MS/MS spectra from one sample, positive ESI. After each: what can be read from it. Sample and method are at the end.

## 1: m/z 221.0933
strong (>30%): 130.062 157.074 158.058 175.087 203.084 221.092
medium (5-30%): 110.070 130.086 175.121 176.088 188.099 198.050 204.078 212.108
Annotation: Composition C11H13N2O3+; not identified further. A better scan would help confirm this. Retention 0.7 min.

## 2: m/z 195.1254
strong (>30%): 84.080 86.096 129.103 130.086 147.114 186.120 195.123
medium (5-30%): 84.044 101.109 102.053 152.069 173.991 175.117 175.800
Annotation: Fragments with one fitting formula: 86.096 C5H12N+, 84.080 C5H10N+. No confident formula. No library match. Retention 0.7 min.

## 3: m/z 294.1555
strong (>30%): 276.146 [C12H22NO6+]
medium (5-30%): 86.096 [C5H12N+] 88.039 [C3H6NO2+] 129.102 136.077 [C8H10NO+] 147.114 150.056 [C8H8NO2+] 174.118 220.093 230.138 [C11H20NO4+] 233.144 258.132 [C12H20NO5+] 277.148 294.152 [C12H24NO7+ precursor]
Annotation: Tentative composition C12H24NO7+. Confidence 0.61. Retention 0.8 min.

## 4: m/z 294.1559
strong (>30%): 276.145 [C12H22NO6+]
medium (5-30%): 86.097 [C5H12N+] 118.087 [C5H12NO2+] 127.037 132.100 144.101 [C7H14NO2+] 147.077 161.070 230.142 248.160 258.134 [C12H20NO5+] 277.144 278.107 294.155 [C12H24NO7+ precursor]
Annotation: Likely formula C12H23NO7 ([M+H]+, ion C12H24NO7+). A better scan would help confirm this. Confidence 0.80. Retention 0.8 min.

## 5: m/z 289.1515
strong (>30%): 230.104 [C10H16NO5+] 289.150 [C11H21N4O5+ precursor]
medium (5-30%): 143.118 [C7H15N2O+] 148.063 160.109 171.113 [C8H15N2O2+] 173.132 175.111 184.097 [C9H14NO3+] 201.123 [C9H17N2O3+] 226.122 229.072 229.129 [C9H17N4O3+] 272.126 [C11H18N3O5+]
Annotation: Likely formula C11H20N4O5 ([M+H]+, ion C11H21N4O5+). Likely class: Carboxylic acids and derivatives. A better scan would help confirm this. Confidence 0.91. Retention 0.7 min.

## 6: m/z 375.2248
strong (>30%): 201.124 [C9H17N2O3+] 375.223 [C16H31N4O6+ precursor]
medium (5-30%): 84.081 [C5H10N+] 86.098 [C5H12N+] 129.104 [C6H13N2O+] 130.086 [C6H12NO2+] 133.060 [C4H9N2O3+] 147.113 [C6H15N2O2+] 189.120 209.091 217.124 [C14H17O2+] 260.201 262.141 [C10H20N3O5+] 373.213
Annotation: Tentative composition C16H31N4O6+. A better scan would help confirm this. Confidence 0.68. Retention 0.7 min.
Candidates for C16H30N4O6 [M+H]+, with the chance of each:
aspartylisoleucyllysine, CCC(C)C(NC(=O)C(N)CC(=O)O)C(=O)NC(CCCCN)C(=O)O, p=0.13
aspartylleucyllysine, CC(C)CC(NC(=O)C(N)CC(=O)O)C(=O)NC(CCCCN)C(=O)O, p=0.05
something else, p=0.82

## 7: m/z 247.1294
strong (>30%): 86.095 [C5H12N+] 229.119 [C10H17N2O4+] 247.129 [C10H19N2O5+ precursor]
medium (5-30%): 84.079 [C5H10N+] 99.045 [C5H7O2+] 112.045 118.088 129.103 [C6H13N2O+] 130.081 147.113 [C6H15N2O2+] 183.113 [C9H15N2O2+] 187.112 201.094 228.129
Annotation: Likely formula C10H18N2O5 ([M+H]+, ion C10H19N2O5+). A better scan would help confirm this. Confidence 0.72. Retention 0.7 min.

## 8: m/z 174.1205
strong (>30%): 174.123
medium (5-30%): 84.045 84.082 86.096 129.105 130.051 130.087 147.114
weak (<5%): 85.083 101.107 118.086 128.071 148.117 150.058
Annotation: Fragments with one fitting formula: 101.107 C5H13N2+. No confident formula. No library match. Retention 0.8 min.

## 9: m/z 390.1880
strong (>30%): 132.102 [C6H14NO2+] 259.090 [C10H15N2O6+]
medium (5-30%): 86.095 [C5H12N+] 130.051 [C5H8NO3+] 130.088 [C6H12NO2+] 147.112 [C6H15N2O2+] 212.097 215.140 [C10H19N2O3+] 241.085 [C15H13O3+] 260.196 [C12H26N3O3+] 371.227 388.181 388.258 390.191 [C16H28N3O8+ precursor]
Annotation: Likely formula C16H27N3O8 ([M+H]+, ion C16H28N3O8+). A better scan would help confirm this. Confidence 0.83. Retention 0.8 min.
Candidates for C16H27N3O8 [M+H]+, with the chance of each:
Glu-Glu-Ile, CCC(C)C(NC(=O)C(CCC(=O)O)NC(=O)C(N)CCC(=O)O)C(=O)O, p=0.25
Glu-Glu-Leu, CC(C)CC(NC(=O)C(CCC(=O)O)NC(=O)C(N)CCC(=O)O)C(=O)O, p=0.08
Glu-Ile-Glu, CCC(C)C(NC(=O)C(N)CCC(=O)O)C(=O)NC(CCC(=O)O)C(=O)O, p=0.03
something else, p=0.64

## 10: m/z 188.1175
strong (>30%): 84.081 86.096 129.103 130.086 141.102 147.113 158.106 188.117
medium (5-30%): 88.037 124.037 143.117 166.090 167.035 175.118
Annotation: Precursor loses CH2O to 158.106. Fragments with one fitting formula: 86.096 C5H12N+, 84.081 C5H10N+. No confident formula. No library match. Retention 0.7 min.

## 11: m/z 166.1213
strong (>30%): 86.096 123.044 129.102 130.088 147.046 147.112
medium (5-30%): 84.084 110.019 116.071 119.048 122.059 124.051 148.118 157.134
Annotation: Fragments with one fitting formula: 86.096 C5H12N+. No confident formula. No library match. Retention 0.7 min.

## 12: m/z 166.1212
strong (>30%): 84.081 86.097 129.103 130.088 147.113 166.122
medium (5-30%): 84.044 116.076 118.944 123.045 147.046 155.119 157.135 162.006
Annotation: Fragments with one fitting formula: 86.097 C5H12N+, 84.081 C5H10N+. No confident formula. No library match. Retention 0.7 min.

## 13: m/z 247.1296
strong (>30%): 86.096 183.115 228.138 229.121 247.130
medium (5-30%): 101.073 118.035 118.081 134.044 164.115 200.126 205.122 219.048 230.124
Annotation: Composition C10H19N2O5+; not identified further. A better scan would help confirm this. Retention 0.6 min.

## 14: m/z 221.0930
strong (>30%): 157.074 158.061 [C10H8NO+] 175.087 [C10H11N2O+] 203.083 [C11H11N2O2+] 221.093 [C11H13N2O3+ precursor]
medium (5-30%): 83.062 128.069 [C6H10NO2+] 129.110 130.066 [C9H8N+] 132.045 [C8H6NO+] 136.061 136.078 147.110 204.081
Annotation: Tentative composition C11H13N2O3+. Confidence 0.61. Retention 0.7 min.
Candidates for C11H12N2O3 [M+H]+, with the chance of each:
Oxindolylalanine, NC(CC1C(=O)Nc2ccccc21)C(=O)O, p=0.14
something else, p=0.86

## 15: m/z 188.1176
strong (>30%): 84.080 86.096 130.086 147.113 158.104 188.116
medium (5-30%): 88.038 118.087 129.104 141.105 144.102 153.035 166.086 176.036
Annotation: Fragments with one fitting formula: 118.087 C5H12NO2+, 86.096 C5H12N+, 84.080 C5H10N+. No confident formula. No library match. Retention 0.7 min.

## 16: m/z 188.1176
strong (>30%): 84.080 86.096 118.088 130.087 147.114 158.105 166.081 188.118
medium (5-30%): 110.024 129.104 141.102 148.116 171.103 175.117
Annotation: Fragments with one fitting formula: 129.104 C6H13N2O+, 118.088 C5H12NO2+, 86.096 C5H12N+, 84.080 C5H10N+. No confident formula. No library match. Retention 0.6 min.

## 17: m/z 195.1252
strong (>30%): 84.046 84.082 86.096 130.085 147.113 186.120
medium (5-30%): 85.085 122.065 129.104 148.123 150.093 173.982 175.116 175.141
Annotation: Fragments with one fitting formula: 86.096 C5H12N+, 84.082 C5H10N+, 84.046 C4H6NO+. No confident formula. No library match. Retention 0.7 min.

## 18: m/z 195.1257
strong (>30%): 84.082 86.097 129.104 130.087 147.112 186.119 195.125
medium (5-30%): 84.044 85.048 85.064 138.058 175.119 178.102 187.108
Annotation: Fragments with one fitting formula: 86.097 C5H12N+, 84.082 C5H10N+. No confident formula. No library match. Retention 0.7 min.

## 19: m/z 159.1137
strong (>30%): 84.081 [C5H10N+] 86.097 [C5H12N+] 130.086 [C6H12NO2+] 143.119 147.112 159.113 [C7H15N2O2+ precursor]
medium (5-30%): 113.111 113.963 113.993 114.055 [C5H8NO2+] 116.070 [C5H10NO2+] 129.095 131.035 153.034
Annotation: Likely formula C7H14N2O2 ([M+H]+, ion C7H15N2O2+). Confidence 0.81. Retention 0.7 min.
Candidates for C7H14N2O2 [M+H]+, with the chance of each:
NCCCCCNC(=O)C=O (in silico), p=0.16
CC(=O)C(=O)NCCCCN (in silico), p=0.04
something else, p=0.80

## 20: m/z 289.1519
strong (>30%): 289.152 [C11H21N4O5+ precursor]
medium (5-30%): 100.074 116.071 [C5H10NO2+] 120.066 [C4H10NO3+] 130.050 [C5H8NO3+] 143.119 [C7H15N2O+] 160.109 [C6H14N3O2+] 171.115 173.054 [C6H9N2O4+] 173.129 [C8H17N2O2+] 201.125 [C9H17N2O3+] 230.100 231.103
weak (<5%): 118.086 [C5H12NO2+]
Annotation: Likely formula C11H20N4O5 ([M+H]+, ion C11H21N4O5+). Likely class: Carboxylic acids and derivatives. A better scan would help confirm this. Confidence 0.91. Retention 0.8 min.

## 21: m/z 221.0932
strong (>30%): 130.065 [C9H8N+] 175.086 [C10H11N2O+] 203.082 [C11H11N2O2+] 221.096
medium (5-30%): 84.081 [C5H10N+] 115.056 131.070 132.046 [C8H6NO+] 136.075 [C8H10NO+] 157.079 158.061 [C10H8NO+] 202.106 204.083 211.115
Annotation: Likely formula C11H12N2O3 ([M+H]+, ion C11H13N2O3+). Confidence 0.82. Retention 0.7 min.

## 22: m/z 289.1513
strong (>30%): 289.152 [C11H21N4O5+ precursor]
medium (5-30%): 118.086 [C5H12NO2+] 120.067 [C4H10NO3+] 130.050 [C5H8NO3+] 143.118 [C7H15N2O+] 160.111 167.087 171.114 [C8H15N2O2+] 173.131 175.119 [C6H15N4O2+] 187.110 226.122 230.105 259.096
Annotation: Likely formula C11H20N4O5 ([M+H]+, ion C11H21N4O5+). Likely class: Carboxylic acids and derivatives. A better scan would help confirm this. Confidence 0.91. Retention 0.7 min.

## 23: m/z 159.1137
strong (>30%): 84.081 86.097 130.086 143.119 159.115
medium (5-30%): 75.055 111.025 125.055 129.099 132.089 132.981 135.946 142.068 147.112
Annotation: Precursor loses C2H5NO2 to 84.081. Fragments with one fitting formula: 86.097 C5H12N+, 84.081 C5H10N+, 75.055 C2H7N2O+. Ranked ion formulas (unconfirmed): C7H15N2O2+, score 0.20. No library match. Retention 0.7 min.

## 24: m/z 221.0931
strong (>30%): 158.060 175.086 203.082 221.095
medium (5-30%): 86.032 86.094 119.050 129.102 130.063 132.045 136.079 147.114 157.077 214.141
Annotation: Precursor loses H2O to 203.082, CH2O2 + H2O to 157.077. Ranked ion formulas (unconfirmed): C11H13N2O3+, score 0.88. Top candidate: [M+H]+ of C11H12N2O3. Assuming C11H13N2O3+: fragments: 203.082 C11H11N2O2+, 175.086 C10H11N2O+, 158.060 C10H8NO+, 157.077 C10H9N2+, 132.045 C8H6NO+, 119.050 C8H7O+. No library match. Retention 0.8 min.

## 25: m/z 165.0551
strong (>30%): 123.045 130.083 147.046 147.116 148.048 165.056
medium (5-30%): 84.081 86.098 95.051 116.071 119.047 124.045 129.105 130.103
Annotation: Precursor loses C2H2O to 123.045. Fragments with one fitting formula: 116.071 C5H10NO2+, 95.051 C6H7O+, 86.098 C5H12N+. No confident formula. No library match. Retention 0.7 min.

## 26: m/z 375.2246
strong (>30%): 375.224 [C16H31N4O6+ precursor]
medium (5-30%): 84.080 [C5H10N+] 129.104 130.088 [C6H12NO2+] 147.114 [C6H15N2O2+] 183.113 [C9H15N2O2+] 187.107 [C8H15N2O3+] 189.121 201.123 [C9H17N2O3+] 217.121 [C14H17O2+] 243.137 245.075 [C9H13N2O6+] 260.198 [C12H26N3O3+] 355.171
Annotation: Tentative composition C16H31N4O6+. A better scan would help confirm this. Confidence 0.66. Retention 0.8 min.
Candidates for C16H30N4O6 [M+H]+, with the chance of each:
aspartylisoleucyllysine, CCC(C)C(NC(=O)C(N)CC(=O)O)C(=O)NC(CCCCN)C(=O)O, p=0.13
aspartylleucyllysine, CC(C)CC(NC(=O)C(N)CC(=O)O)C(=O)NC(CCCCN)C(=O)O, p=0.05
something else, p=0.82

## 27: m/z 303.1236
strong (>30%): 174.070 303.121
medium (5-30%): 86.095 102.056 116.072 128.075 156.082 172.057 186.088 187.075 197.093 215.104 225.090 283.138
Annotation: Fragments with one fitting formula: 116.072 C5H10NO2+, 102.056 C4H8NO2+, 86.095 C5H12N+. No confident formula. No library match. Retention 0.8 min.

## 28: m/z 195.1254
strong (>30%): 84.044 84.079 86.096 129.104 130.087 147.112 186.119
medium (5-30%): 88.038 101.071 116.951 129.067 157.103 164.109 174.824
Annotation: Fragments with one fitting formula: 101.071 C4H9N2O+, 86.096 C5H12N+. No confident formula. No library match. Retention 0.6 min.

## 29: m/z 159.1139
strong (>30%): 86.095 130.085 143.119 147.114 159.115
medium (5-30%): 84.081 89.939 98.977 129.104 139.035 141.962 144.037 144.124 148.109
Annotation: Precursor loses CH2O to 129.104, C2H5NO2 to 84.081. Fragments with one fitting formula: 84.081 C5H10N+. Ranked ion formulas (unconfirmed): C7H15N2O2+, score 0.10. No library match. Retention 0.7 min.

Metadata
Organism: Mus musculus
Instrument: maXis
Preparation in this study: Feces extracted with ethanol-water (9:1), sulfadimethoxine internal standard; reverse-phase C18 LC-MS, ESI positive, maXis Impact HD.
Material: feces
Strain: C57Bl/6
Extract: ethanol-water (9:1)
Treatment: high-fat diet
Time: 11 months
Genotype: Iga knockout
Health: NASH, obesity, HCC, no IgA, ABX
Antibiotics: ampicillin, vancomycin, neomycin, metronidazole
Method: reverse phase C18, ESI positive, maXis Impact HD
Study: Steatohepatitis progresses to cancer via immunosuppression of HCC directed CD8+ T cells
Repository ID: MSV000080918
